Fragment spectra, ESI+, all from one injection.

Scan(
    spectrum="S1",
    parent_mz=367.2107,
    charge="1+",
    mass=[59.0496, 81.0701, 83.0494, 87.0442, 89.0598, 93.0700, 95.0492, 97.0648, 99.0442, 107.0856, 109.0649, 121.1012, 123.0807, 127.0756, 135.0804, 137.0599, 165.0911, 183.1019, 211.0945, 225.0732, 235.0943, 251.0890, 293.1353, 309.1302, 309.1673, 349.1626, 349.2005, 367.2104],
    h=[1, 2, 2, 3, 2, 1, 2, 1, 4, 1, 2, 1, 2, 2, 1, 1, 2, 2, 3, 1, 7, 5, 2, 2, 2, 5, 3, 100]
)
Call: Precursor loses H2O to 349.2005. C20H31O6+; most likely C20H30O6 as [M+H]+. No structure assigned. A better scan would help confirm this. Retention 126 s.

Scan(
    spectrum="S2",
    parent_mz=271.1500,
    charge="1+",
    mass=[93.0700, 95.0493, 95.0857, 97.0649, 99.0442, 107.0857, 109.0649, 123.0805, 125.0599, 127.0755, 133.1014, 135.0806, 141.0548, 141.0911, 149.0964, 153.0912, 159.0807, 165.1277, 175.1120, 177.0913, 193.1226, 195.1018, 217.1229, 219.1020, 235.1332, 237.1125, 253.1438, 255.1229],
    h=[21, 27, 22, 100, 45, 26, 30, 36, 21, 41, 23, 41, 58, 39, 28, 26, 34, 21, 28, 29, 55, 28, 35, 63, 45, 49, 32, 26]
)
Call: Tentative composition C12H24NaO5+. May be an in-source fragment. Retention 122 s.

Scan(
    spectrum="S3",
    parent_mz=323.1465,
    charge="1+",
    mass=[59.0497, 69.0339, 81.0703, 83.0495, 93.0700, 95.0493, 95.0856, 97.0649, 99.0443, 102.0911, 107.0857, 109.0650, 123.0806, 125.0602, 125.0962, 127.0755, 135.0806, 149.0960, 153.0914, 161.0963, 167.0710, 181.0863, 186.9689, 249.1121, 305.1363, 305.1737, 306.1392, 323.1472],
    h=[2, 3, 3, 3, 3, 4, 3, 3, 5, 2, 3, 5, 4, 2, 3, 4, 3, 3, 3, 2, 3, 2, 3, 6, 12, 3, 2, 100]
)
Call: Precursor loses H2O to 305.1363. C15H24NaO6+; most likely C15H24O6 as [M+Na]+. No structure assigned. Retention 122 s.

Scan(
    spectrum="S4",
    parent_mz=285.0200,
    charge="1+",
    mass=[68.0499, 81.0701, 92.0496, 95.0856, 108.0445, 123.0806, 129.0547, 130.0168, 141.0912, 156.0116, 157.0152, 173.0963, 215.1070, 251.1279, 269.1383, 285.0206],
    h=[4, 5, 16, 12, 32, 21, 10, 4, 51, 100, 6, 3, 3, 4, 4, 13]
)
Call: Fragment formulas: 156.0116 C6H6NO2S+, 108.0445 C6H6NO+, 92.0496 C6H6N+, 81.0701 C6H9+. [M+H]+ of C10H9ClN4O2S; best candidate, uncertain: Sulfachloropyridazine, Nc1ccc(S(=O)(=O)Nc2ccc(Cl)nn2)cc1. Likely class: Benzene and substituted derivatives. Retention 123 s.
Candidates for C10H9ClN4O2S [M+H]+, with the chance of each: 0.50 Sulfachloropyridazine, Nc1ccc(S(=O)(=O)Nc2ccc(Cl)nn2)cc1 | 0.13 Sulfaclozine, Nc1ccc(S(=O)(=O)Nc2cncc(Cl)n2)cc1 | 0.37 other

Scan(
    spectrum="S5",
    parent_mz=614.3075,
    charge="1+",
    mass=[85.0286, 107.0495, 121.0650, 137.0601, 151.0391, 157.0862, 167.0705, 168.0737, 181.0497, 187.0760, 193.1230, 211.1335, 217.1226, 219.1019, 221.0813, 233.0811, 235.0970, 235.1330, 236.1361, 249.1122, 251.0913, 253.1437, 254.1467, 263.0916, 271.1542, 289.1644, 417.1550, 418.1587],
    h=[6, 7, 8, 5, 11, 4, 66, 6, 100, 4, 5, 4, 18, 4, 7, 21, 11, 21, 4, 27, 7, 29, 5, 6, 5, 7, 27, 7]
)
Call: By mass alone: 121.0650 C8H9O+, 107.0495 C7H7O+, 85.0286 C4H5O2+. Formula: undetermined. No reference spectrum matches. Retention 122 s.

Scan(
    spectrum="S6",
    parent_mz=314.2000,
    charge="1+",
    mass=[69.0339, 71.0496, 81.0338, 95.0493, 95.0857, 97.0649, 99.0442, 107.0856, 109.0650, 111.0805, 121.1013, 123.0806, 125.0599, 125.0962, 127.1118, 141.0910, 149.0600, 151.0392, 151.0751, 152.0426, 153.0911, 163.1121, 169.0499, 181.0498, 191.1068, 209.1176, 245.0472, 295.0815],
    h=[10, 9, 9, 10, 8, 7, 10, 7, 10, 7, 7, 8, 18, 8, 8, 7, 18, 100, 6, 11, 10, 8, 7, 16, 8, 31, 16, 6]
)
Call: By mass alone: 107.0856 C8H11+, 95.0857 C7H11+, 81.0338 C5H5O+, 71.0496 C4H7O+, 69.0339 C4H5O+. Formula: undetermined. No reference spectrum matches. Retention 124 s.

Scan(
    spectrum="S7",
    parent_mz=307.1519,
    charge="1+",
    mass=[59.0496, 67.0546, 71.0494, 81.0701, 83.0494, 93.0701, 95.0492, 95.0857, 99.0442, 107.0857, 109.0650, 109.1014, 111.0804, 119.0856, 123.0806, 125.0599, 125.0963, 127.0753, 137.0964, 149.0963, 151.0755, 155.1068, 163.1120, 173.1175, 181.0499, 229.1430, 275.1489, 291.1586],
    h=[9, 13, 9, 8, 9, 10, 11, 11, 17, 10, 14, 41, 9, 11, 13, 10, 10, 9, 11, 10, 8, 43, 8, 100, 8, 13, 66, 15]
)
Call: C15H24NaO5+; most likely C15H24O5 as [M+Na]+. No structure assigned. A better scan would help confirm this. Retention 122 s.
Candidates for C15H24O5 [M+Na]+, with the chance of each: 0.08 Dihydroartemisinin, CC1CCC2C(C)C(O)OC3OC4(C)CCC1C32OO4 | 0.04 CC(C=O)C1CCC(C)C2CCC(C)(O)OOC12C=O | 0.88 other

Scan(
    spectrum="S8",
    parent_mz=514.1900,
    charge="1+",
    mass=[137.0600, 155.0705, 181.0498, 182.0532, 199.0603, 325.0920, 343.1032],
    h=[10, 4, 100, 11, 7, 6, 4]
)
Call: [M+NH4]+ of C23H28O12; a weak lead is COc1cc(CO)ccc1OC1OC(COC(=O)c2cc(OC)c(O)c(OC)c2)C(O)C(O)C1O or something close to it. Likely class: Tannins. Retention 125 s.
Candidates for C23H28O12 [M+NH4]+, with the chance of each: 0.58 COc1cc(CO)ccc1OC1OC(COC(=O)c2cc(OC)c(O)c(OC)c2)C(O)C(O)C1O | 0.42 other

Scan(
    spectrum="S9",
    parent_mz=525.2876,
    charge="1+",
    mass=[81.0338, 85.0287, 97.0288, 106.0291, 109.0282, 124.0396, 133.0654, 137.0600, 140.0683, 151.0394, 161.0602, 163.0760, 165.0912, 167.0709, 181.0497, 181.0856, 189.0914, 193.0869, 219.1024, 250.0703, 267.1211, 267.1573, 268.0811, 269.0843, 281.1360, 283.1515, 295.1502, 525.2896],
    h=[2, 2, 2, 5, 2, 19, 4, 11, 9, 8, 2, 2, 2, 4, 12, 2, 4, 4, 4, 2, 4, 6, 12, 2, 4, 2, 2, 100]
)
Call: Tentative composition C24H45O12+. A better scan would help confirm this. Retention 121 s.

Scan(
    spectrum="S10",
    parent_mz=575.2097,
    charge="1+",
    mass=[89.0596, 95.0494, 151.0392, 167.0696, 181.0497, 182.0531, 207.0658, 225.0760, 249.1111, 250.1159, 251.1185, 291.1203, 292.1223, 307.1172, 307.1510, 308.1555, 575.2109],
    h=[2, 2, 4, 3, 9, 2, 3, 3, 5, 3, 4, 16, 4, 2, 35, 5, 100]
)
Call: [M+Na]+ of C27H36O12; a weak lead is Lyoniside, COc1cc(C2c3c(cc(OC)c(O)c3OC)CC(CO)C2COC2OCC(O)C(O)C2O)cc(OC)c1O or something close to it. Retention 124 s.
Candidates for C27H36O12 [M+Na]+, with the chance of each: 0.18 Lyoniside, COc1cc(C2c3c(cc(OC)c(O)c3OC)CC(CO)C2COC2OCC(O)C(O)C2O)cc(OC)c1O | 0.05 COc1cc(C2c3c(cc(OC)c(OC4OCC(O)C(O)C4O)c3OC)CC(CO)C2CO)cc(OC)c1O | 0.77 other

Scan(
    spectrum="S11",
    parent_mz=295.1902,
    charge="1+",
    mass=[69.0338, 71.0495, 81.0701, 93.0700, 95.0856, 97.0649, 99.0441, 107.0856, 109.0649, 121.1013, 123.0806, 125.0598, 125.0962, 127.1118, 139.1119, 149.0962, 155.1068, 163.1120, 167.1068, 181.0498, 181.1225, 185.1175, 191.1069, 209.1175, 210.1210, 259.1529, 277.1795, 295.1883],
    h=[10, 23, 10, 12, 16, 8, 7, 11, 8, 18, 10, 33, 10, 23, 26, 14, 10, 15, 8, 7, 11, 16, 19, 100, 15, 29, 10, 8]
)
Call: C17H27O4+; most likely C17H26O4 as [M+H]+. No structure assigned. Retention 123 s.

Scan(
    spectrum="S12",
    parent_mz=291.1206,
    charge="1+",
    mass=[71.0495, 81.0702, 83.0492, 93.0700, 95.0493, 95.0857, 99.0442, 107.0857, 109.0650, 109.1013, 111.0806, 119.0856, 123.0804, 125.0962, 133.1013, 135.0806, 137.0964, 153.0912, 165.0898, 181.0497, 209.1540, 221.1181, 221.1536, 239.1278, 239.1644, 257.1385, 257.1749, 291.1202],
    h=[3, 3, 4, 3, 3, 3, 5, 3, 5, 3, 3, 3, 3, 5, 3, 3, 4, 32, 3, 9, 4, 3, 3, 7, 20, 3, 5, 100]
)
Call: C14H20NaO5+; most likely C14H20O5 as [M+Na]+. No structure assigned. Retention 124 s.

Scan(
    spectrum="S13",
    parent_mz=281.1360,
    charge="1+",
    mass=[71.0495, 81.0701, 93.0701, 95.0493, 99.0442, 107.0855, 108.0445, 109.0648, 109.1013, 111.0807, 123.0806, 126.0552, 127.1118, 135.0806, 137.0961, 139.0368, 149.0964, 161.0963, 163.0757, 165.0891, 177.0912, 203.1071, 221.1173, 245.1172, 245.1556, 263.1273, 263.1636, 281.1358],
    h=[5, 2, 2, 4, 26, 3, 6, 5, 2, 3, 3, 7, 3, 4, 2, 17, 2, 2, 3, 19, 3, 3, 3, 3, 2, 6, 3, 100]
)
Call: C13H22NaO5+; most likely C13H22O5 as [M+Na]+. No structure assigned. Retention 123 s.

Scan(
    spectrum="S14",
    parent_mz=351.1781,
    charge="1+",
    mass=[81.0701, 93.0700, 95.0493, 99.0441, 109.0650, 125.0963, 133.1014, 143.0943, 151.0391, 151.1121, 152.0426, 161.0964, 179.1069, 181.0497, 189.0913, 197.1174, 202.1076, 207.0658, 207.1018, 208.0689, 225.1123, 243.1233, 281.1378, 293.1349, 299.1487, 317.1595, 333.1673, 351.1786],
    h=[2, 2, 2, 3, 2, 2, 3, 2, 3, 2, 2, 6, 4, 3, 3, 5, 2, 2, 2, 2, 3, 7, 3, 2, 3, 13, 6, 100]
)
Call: Precursor loses H2O to 333.1673. C17H28NaO6+; most likely C17H28O6 as [M+Na]+. No structure assigned. A better scan would help confirm this. Retention 125 s.

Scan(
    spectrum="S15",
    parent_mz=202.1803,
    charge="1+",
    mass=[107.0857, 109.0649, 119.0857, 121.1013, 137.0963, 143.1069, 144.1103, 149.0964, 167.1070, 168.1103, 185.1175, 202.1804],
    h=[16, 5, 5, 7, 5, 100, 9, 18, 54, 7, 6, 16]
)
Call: Precursor loses C3H9N to 143.1069. Fragments: 143.1069 C8H15O2+, 109.0649 C7H9O+, 107.0857 C8H11+. Likely Hexanoylcholine, CCCCCC(=O)OCC[N+](C)(C)C (C11H24NO2, [M]+). Likely class: Organonitrogen compounds. Retention 121 s.
Candidates for C11H24NO2 [M]+, with the chance of each: 0.71 Hexanoylcholine, CCCCCC(=O)OCC[N+](C)(C)C | 0.29 other

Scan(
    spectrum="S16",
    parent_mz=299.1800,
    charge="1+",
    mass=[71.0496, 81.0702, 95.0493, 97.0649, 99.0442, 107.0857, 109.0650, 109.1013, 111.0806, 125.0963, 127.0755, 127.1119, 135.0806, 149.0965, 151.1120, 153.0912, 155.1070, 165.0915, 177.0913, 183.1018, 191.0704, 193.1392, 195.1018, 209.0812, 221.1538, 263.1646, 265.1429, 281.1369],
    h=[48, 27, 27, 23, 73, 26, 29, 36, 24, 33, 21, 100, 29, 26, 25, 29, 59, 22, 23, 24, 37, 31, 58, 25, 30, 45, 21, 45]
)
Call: By mass alone: 155.1070 C9H15O2+, 149.0965 C10H13O+, 109.1013 C8H13+, 109.0650 C7H9O+, 107.0857 C8H11+, 81.0702 C6H9+, 71.0496 C4H7O+. Formula: undetermined. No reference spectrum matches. Retention 121 s.

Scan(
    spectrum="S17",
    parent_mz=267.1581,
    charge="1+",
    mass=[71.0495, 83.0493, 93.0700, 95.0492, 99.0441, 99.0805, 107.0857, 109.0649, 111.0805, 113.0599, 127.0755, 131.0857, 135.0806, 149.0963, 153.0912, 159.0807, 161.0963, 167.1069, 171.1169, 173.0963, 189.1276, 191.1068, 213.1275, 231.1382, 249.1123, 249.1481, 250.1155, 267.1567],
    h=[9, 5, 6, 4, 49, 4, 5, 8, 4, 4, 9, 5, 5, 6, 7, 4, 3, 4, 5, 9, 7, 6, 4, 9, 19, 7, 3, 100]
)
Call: Precursor loses H2O to 249.1481, 2 H2O to 231.1382. By mass alone: 131.0857 C10H11+, 107.0857 C8H11+, 93.0700 C7H9+, 83.0493 C5H7O+, 71.0495 C4H7O+. Formula: undetermined. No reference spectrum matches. Retention 126 s.

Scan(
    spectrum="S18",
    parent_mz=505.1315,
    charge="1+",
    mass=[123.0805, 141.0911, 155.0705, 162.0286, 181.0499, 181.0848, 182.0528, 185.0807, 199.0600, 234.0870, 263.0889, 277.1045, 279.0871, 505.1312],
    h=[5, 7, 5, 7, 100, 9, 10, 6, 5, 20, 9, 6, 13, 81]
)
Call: Fragment formulas: 279.0871 C14H15O6+, 277.1045 C13H18NaO5+, 263.0889 C12H16NaO5+, 181.0848 C8H14NaO3+, 181.0499 C9H9O4+, 141.0911 C8H13O2+. [M+Na]+ of C22H26O12; a weak lead is 4-Hydroxy-2-methoxyphenol 1-O-(6-O-syringoyl)glucoside, COc1cc(O)ccc1OC1OC(COC(=O)c2cc(OC)c(O)c(OC)c2)C(O)C(O)C1O or something close to it. Likely class: Tannins. Retention 126 s.
Candidates for C22H26O12 [M+Na]+, with the chance of each: 0.10 4-Hydroxy-2-methoxyphenol 1-O-(6-O-syringoyl)glucoside, COc1cc(O)ccc1OC1OC(COC(=O)c2cc(OC)c(O)c(OC)c2)C(O)C(O)C1O | 0.08 COc1cc(OC2OC(COC(=O)c3cc(OC)c(O)c(OC)c3)C(O)C(O)C2O)ccc1O | 0.82 other

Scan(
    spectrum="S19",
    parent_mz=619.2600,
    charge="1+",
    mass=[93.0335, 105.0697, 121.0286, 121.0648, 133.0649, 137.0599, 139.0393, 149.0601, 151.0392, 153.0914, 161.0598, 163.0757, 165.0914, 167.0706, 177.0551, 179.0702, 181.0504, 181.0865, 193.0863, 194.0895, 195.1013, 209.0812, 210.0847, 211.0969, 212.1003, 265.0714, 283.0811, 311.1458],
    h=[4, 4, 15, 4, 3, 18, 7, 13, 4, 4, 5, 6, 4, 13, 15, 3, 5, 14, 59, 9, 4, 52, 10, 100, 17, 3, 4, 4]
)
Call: Assigned ions: 211.0969 C11H15O4+, 209.0812 C11H13O4+, 193.0863 C11H13O3+, 177.0551 C10H9O3+, 137.0599 C8H9O2+, 121.0286 C7H5O2+. Tentative composition C28H43O15+. Retention 122 s.

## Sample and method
Organism or sample type: Homo sapiens
Acquired on: Q Exactive
Extract: ethanol-water (9:1)
Time: day 4
Method: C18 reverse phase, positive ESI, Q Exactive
Material: arm skin swab
